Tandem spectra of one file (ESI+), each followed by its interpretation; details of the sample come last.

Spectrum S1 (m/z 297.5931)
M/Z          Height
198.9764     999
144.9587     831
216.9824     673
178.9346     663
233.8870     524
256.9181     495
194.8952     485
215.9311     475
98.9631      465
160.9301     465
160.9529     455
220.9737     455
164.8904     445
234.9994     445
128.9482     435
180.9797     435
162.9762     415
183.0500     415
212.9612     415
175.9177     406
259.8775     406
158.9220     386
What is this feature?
Likely inorganic or metal-containing ion. RT 9.4 min.

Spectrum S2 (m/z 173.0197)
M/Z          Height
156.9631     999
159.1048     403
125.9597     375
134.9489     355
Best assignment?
Likely inorganic or metal-containing ion. RT 3.2 min.

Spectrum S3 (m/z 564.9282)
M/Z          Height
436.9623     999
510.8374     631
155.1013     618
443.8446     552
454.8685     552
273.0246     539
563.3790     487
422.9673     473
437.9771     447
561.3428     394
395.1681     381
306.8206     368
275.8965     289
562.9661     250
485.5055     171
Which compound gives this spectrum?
Likely inorganic or metal-containing ion. RT 5.2 min.

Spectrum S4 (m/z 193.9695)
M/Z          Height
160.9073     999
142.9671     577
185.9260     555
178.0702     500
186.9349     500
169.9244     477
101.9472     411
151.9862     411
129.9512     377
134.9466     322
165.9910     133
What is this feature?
Likely inorganic or metal-containing ion. RT 9.6 min.

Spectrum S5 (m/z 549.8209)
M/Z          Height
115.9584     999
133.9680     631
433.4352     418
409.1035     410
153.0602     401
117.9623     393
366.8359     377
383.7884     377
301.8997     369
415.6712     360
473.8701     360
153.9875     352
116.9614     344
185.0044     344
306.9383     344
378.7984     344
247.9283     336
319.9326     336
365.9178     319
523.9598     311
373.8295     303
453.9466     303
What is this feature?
Likely inorganic or metal-containing ion. RT 9.8 min.

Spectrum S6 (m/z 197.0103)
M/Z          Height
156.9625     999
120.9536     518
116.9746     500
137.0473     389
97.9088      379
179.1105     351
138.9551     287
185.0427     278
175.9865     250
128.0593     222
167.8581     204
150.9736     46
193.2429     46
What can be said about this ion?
Likely inorganic or metal-containing ion. RT 3.6 min.

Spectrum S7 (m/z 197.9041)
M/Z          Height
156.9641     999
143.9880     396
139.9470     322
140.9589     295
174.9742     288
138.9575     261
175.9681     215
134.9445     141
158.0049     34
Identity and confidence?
Likely inorganic or metal-containing ion. RT 1.4 min.

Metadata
MS platform: maXis
This injection: method: Bruker maXis qTOF, C18, positive ESI, data-dependent MS/MS; extract: methanol; run type: standard
Dataset: Pretwick Phytochemical Library (NIH)
